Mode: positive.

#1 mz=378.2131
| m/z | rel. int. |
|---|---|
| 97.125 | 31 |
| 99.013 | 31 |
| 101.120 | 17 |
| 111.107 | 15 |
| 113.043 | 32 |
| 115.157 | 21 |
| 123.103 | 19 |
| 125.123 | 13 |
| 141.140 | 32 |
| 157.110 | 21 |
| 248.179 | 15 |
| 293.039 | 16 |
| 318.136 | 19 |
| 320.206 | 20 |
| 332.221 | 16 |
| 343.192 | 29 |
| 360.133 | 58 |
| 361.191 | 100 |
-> Tentative composition C17H32NO8+. This scan alone may not settle the call. Retention time: 1.1 min.

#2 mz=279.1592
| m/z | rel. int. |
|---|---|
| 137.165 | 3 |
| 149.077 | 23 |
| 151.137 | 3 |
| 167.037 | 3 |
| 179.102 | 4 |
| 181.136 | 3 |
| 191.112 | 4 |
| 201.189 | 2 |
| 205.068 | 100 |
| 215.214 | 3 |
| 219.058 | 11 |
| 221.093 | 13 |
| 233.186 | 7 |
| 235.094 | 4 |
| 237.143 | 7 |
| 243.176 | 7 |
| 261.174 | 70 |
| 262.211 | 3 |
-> Composition C16H23O4+; not identified further. This scan alone may not settle the call. Much of the strong signal is not assigned to this ion. Retention time: 1.2 min.

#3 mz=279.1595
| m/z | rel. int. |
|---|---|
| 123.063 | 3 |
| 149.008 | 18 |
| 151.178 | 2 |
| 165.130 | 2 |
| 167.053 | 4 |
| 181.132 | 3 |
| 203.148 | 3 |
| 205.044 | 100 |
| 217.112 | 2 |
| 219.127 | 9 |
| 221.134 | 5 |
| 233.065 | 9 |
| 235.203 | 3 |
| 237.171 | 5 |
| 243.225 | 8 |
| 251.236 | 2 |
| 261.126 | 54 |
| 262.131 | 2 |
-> Composition C16H23O4+; not identified further. This scan alone may not settle the call. Much of the strong signal is not assigned to this ion. Retention time: 1.8 min.

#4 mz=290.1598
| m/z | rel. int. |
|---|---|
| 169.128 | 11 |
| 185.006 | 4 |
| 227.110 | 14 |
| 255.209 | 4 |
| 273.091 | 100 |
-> Composition C13H24NO6+; not identified further. This scan alone may not settle the call. Much of the strong signal is not assigned to this ion. Retention time: 2.0 min.

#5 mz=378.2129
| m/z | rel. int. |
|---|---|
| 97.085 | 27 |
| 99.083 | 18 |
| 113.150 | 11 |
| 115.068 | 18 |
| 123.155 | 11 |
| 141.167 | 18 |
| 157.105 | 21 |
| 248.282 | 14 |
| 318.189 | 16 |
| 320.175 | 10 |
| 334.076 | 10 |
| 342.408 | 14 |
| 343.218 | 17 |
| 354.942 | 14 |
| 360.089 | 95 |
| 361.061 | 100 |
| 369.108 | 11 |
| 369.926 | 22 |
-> Tentative composition C17H32NO8+. This scan alone may not settle the call. Much of the strong signal is not assigned to this ion. Retention time: 2.1 min.

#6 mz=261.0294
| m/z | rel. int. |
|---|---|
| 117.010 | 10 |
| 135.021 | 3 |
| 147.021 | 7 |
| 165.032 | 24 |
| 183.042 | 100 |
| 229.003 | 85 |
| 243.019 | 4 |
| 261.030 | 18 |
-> Likely metal adduct ion. Retention time: 2.3 min.

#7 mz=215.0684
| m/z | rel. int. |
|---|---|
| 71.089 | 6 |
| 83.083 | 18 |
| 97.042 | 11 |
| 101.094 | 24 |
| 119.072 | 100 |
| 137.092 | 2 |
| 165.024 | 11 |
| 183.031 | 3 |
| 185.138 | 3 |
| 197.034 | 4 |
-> Tentative composition C11H12NaO3+. This scan alone may not settle the call. Much of the strong signal is not assigned to this ion. Retention time: 2.3 min.

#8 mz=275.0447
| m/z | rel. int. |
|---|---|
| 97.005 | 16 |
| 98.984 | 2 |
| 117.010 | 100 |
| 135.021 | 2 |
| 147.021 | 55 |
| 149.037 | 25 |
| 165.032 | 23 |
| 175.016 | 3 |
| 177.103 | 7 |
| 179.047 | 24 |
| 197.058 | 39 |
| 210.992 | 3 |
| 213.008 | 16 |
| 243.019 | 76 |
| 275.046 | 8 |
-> Likely calcium adduct ion: CaC10H14NO4Na+. Retention time: 2.4 min.

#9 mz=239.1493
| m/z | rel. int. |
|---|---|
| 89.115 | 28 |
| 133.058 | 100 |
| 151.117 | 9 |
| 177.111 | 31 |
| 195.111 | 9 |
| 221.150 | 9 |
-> Composition C10H23O6+; not identified further. This scan alone may not settle the call. Much of the strong signal is not assigned to this ion. Retention time: 2.4 min.

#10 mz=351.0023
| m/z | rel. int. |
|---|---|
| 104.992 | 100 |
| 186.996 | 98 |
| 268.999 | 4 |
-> Likely salt cluster ion: C8H12O8Na5+. Retention time: 2.6 min.

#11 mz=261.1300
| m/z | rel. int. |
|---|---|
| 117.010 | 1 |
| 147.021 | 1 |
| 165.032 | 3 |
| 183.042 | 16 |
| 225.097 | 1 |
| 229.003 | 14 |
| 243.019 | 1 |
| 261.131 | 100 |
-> Tentative composition C10H22NaO6+. This ion alone may not settle the call. Retention time: 2.6 min.

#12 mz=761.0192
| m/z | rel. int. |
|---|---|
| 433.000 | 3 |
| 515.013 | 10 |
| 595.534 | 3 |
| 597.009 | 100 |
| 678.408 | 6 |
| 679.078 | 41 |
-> Likely salt cluster ion: C18H27O18Na10+. This scan alone may not settle the call. Retention time: 2.6 min.

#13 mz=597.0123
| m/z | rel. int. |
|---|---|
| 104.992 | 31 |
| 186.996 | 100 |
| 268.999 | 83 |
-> Likely salt cluster ion: C14H21O14Na8+. Retention time: 2.7 min.

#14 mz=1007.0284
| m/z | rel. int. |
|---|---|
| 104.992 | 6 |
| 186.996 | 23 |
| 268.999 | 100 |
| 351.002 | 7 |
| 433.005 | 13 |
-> Likely salt cluster ion: C24H36O24Na13+. Retention time: 2.7 min.

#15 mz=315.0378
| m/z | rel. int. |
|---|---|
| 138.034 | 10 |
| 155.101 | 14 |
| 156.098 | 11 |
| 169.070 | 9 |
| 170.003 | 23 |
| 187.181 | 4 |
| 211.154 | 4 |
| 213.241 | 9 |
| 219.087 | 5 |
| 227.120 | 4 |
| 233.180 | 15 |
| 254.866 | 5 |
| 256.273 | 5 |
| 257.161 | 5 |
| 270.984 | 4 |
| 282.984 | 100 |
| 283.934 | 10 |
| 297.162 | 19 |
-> Tentative composition C7H18NaO8P2+. This scan alone may not settle the call. Retention time: 2.8 min.

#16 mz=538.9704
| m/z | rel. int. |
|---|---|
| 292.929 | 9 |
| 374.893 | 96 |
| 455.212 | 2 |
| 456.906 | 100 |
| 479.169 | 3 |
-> Likely inorganic or metal-containing ion. This scan alone may not settle the call. Retention time: 2.8 min.

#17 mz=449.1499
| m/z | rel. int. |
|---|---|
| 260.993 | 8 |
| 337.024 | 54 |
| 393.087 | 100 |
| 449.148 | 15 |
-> Mass differences fit C4H8 to 393.087. Candidate ion formulas, none certain: C19H31O8P2+ (score 0.12, explains 95%). Retention time: 2.9 min.

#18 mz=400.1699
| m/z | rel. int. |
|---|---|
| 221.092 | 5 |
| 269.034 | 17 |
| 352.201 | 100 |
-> Tentative composition C21H26N3O3S+. Retention time: 2.9 min.

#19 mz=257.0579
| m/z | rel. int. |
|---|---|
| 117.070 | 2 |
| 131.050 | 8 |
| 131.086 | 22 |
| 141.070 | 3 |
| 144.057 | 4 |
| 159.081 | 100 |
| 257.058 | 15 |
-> Mass differences fit H3PO4 to 159.081. Candidate ion formulas, none certain: C11H14O5P+ (score 0.50, explains 91%); C12H14ClO4+ (score 0.38, explains 91%); C13H14KO3+ (score 0.12, explains 91%). If right, neutral C11H13O5P, [M+H]+. Assuming C11H14O5P+: fragments: 159.081 C11H11O+, 131.086 C10H11+, 131.050 C9H7O+. Retention time: 3.0 min.

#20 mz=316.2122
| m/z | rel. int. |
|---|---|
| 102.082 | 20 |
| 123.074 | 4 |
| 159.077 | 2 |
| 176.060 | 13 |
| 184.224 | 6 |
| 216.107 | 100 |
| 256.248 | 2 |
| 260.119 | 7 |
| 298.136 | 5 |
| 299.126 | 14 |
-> Composition C16H30NO5+; not identified further. This scan alone may not settle the call. Much of the strong signal is not assigned to this ion. Retention time: 3.1 min.

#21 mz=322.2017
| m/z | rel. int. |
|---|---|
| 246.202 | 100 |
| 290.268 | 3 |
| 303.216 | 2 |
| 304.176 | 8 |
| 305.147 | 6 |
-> Tentative composition C18H28NO4+. Much of the strong signal is not assigned to this ion. Retention time: 3.3 min.

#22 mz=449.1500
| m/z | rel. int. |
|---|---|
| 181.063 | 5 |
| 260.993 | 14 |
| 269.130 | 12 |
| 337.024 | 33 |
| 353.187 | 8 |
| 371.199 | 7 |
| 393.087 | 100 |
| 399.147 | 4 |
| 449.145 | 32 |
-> Mass differences fit C4H8 to 393.087. Candidate ion formulas, none certain: C19H31O8P2+ (score 0.18, explains 84%). Retention time: 3.3 min.

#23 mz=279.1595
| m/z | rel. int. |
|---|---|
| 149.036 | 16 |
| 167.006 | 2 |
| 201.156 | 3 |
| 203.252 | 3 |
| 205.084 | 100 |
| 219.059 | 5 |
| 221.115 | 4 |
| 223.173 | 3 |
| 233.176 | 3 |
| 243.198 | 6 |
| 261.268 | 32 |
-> Composition C16H23O4+; not identified further. This scan alone may not settle the call. Much of the strong signal is not assigned to this ion. Retention time: 3.5 min.

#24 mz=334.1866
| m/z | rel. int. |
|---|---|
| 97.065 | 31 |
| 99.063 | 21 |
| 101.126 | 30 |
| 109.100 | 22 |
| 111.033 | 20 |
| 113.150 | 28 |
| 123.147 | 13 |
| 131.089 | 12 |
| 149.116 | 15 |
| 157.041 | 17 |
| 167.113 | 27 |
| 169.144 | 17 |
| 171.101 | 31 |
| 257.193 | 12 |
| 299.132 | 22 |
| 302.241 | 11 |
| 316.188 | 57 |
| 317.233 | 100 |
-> Composition C15H28NO7+; not identified further. This scan alone may not settle the call. Much of the strong signal is not assigned to this ion. Retention time: 3.5 min.

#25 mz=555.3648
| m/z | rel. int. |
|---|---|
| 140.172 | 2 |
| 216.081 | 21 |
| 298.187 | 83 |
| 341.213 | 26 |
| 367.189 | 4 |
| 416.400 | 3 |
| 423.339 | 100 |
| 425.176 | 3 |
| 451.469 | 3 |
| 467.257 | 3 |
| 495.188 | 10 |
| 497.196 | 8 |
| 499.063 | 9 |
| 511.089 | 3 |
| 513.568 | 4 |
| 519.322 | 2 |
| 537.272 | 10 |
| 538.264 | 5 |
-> Candidate ion formulas, none certain: C29H51N2O8+ (score 0.11, explains 38%). Retention time: 3.5 min.

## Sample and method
Instrument: LTQ Velos ETD
This injection: run type: pooled QC; method: LC-MS/MS lipidomics, positive mode
Data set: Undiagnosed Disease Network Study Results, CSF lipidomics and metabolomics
